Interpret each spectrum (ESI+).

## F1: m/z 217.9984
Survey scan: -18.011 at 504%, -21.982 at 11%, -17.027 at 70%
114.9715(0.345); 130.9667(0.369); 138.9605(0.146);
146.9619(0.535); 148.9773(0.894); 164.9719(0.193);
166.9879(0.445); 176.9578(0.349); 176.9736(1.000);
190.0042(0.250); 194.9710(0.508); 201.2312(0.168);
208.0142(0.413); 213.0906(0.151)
Reads as inorganic or metal-containing ion. Estimated probability 0.80. RT = 1567 s CE 30.

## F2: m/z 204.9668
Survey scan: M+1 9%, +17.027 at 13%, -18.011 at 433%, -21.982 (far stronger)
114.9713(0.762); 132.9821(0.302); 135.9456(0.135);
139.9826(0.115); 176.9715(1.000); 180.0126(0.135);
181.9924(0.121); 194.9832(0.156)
Reads as inorganic or metal-containing ion. Estimated probability 0.80. RT = 1568 s CE 30.

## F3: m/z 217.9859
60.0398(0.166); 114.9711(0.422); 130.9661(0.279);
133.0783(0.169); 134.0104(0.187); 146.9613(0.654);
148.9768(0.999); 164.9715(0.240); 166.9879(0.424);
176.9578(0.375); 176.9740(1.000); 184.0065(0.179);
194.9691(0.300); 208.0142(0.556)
Reads as inorganic or metal-containing ion. Estimated probability 0.80. The spectrum may be mixed. RT = 1569 s CE 30.

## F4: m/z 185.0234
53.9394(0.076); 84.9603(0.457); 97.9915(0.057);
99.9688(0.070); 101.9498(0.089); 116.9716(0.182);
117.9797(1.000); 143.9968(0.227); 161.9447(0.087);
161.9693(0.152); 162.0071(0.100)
Reads as inorganic or metal-containing ion. Estimated probability 0.80. The spectrum may be mixed. RT = 1569 s CE 30.

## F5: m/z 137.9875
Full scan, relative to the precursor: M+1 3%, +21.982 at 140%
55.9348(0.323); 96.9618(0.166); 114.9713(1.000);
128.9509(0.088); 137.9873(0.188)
Reads as inorganic or metal-containing ion. Estimated probability 0.80. RT = 1569 s CE 30.

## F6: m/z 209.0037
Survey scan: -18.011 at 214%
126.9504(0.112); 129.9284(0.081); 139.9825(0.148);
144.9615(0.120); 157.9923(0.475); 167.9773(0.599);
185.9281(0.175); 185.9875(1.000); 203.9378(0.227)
Reads as inorganic or metal-containing ion. Estimated probability 0.80. RT = 1570 s CE 30.

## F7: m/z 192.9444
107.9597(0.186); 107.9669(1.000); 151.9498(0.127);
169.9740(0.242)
Reads as inorganic or metal-containing ion. Estimated probability 0.80. RT = 1571 s CE 30.

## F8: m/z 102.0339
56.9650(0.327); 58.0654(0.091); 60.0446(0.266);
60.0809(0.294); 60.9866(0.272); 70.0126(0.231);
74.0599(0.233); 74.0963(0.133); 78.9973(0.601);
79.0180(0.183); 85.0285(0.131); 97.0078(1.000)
Unknown. The spectrum may be mixed. RT = 1571 s CE 30.

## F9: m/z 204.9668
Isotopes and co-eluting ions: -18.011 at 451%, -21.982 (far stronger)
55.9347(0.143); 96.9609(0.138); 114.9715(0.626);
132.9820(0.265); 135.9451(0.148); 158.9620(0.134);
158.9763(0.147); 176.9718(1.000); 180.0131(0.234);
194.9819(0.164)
Reads as inorganic or metal-containing ion. Estimated probability 0.80. RT = 1572 s CE 30.

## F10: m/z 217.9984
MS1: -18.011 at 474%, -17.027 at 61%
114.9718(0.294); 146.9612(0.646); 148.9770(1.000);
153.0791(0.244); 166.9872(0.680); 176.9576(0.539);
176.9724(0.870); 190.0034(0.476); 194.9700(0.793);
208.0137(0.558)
Reads as inorganic or metal-containing ion. Estimated probability 0.80. RT = 1572 s CE 30.

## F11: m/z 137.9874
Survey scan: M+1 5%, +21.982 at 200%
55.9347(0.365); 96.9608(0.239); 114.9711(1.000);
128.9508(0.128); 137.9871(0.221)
Reads as inorganic or metal-containing ion. Estimated probability 0.80. RT = 1573 s CE 30.

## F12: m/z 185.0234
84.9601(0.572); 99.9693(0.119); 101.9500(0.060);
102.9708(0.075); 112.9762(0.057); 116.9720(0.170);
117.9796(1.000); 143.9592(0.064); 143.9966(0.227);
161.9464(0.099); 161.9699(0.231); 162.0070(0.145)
Reads as inorganic or metal-containing ion. Estimated probability 0.80. The spectrum may be mixed. RT = 1574 s CE 30.

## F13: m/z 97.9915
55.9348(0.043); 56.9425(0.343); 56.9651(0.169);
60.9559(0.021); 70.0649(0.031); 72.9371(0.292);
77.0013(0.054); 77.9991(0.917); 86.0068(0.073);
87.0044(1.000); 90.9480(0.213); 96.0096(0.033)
Reads as magnesium adduct ion (MgC2H4NS+). Estimated probability 0.91. The spectrum may be mixed. RT = 1574 s CE 30.

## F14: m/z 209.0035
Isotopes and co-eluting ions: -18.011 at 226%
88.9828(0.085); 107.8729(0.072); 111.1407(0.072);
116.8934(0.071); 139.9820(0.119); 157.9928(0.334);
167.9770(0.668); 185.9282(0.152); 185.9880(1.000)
Reads as inorganic or metal-containing ion. Estimated probability 0.80. RT = 1574 s CE 30.

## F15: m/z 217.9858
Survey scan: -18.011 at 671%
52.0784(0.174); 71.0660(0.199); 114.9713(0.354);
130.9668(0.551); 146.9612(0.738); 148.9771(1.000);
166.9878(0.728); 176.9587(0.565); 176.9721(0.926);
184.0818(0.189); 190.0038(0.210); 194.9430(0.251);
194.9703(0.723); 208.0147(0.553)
Reads as inorganic or metal-containing ion. Estimated probability 0.80. RT = 1574 s CE 30.

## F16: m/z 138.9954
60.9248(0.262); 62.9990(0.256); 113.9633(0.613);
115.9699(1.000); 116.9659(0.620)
Reads as inorganic or metal-containing ion. Estimated probability 0.65. The spectrum may be mixed. RT = 1576 s CE 30.

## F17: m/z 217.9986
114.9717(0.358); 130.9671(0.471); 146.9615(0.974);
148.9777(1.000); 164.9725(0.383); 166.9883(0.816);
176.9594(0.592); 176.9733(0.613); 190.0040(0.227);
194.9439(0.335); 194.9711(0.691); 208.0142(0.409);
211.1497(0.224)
Reads as inorganic or metal-containing ion. Estimated probability 0.80. The spectrum may be mixed. RT = 1577 s CE 30.

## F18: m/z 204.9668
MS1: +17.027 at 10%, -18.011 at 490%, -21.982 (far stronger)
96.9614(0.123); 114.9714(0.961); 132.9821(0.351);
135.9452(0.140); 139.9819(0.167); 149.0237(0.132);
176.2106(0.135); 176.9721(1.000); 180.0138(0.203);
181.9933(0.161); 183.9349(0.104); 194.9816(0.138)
Reads as inorganic or metal-containing ion. Estimated probability 0.80. RT = 1577 s CE 30.

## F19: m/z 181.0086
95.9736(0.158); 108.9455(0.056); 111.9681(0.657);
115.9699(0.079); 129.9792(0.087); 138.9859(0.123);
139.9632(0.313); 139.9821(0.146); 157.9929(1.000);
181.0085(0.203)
Reads as inorganic or metal-containing ion. Estimated probability 0.80. The spectrum may be mixed. RT = 1578 s CE 30.

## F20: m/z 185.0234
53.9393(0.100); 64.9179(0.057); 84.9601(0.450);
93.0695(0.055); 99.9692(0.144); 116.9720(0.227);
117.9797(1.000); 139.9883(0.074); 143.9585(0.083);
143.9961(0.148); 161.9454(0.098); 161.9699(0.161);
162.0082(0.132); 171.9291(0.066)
Reads as inorganic or metal-containing ion. Estimated probability 0.80. The spectrum may be mixed. RT = 1578 s CE 30.

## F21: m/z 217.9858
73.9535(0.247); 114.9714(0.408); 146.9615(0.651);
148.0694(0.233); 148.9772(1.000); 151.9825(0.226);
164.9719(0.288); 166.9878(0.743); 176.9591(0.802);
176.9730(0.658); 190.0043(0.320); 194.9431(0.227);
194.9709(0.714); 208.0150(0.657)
Reads as inorganic or metal-containing ion. Estimated probability 0.80. The spectrum may be mixed. RT = 1578 s CE 30.

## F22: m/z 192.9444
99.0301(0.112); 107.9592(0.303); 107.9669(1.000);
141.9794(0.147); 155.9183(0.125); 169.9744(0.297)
Reads as inorganic or metal-containing ion. Estimated probability 0.80. RT = 1579 s CE 30.

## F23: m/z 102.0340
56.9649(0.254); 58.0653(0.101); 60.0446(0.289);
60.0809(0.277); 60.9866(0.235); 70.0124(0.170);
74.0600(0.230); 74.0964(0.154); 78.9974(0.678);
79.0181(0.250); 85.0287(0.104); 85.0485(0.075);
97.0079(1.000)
No annotation. The spectrum may be mixed. RT = 1580 s CE 30.

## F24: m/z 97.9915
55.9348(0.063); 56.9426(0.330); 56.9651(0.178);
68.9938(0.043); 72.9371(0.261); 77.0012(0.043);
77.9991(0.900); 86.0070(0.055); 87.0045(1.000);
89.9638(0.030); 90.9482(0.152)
Reads as magnesium adduct ion (MgC2H4NS+). Estimated probability 0.91. The spectrum may be mixed. RT = 1580 s CE 30.

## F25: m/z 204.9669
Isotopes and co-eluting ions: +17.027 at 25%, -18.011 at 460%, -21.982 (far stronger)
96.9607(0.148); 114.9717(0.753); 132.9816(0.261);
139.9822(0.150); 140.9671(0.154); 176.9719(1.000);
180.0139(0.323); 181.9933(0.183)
Reads as inorganic or metal-containing ion. Estimated probability 0.80. RT = 1581 s CE 30.

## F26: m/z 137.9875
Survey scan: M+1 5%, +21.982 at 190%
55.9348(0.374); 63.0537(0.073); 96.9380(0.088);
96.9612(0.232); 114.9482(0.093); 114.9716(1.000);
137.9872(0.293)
Reads as inorganic or metal-containing ion. Estimated probability 0.80. RT = 1582 s CE 30.

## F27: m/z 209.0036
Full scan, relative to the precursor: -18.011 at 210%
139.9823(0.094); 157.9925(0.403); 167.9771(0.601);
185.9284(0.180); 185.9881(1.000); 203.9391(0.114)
Reads as inorganic or metal-containing ion. Estimated probability 0.80. RT = 1582 s CE 30.

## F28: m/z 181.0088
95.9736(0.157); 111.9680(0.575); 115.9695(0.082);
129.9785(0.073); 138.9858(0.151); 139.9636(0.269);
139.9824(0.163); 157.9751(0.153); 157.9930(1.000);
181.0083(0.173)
Reads as inorganic or metal-containing ion. Estimated probability 0.80. The spectrum may be mixed. RT = 1583 s CE 30.

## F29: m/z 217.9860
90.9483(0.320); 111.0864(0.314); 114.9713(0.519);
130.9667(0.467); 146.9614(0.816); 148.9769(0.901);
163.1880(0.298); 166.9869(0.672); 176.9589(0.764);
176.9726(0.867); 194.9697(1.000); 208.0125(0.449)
Reads as inorganic or metal-containing ion. Estimated probability 0.80. The spectrum may be mixed. RT = 1583 s CE 30.

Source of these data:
Mass spectrometer: Thermo Q Exactive Orbitrap
Run type: pooled QC
Sample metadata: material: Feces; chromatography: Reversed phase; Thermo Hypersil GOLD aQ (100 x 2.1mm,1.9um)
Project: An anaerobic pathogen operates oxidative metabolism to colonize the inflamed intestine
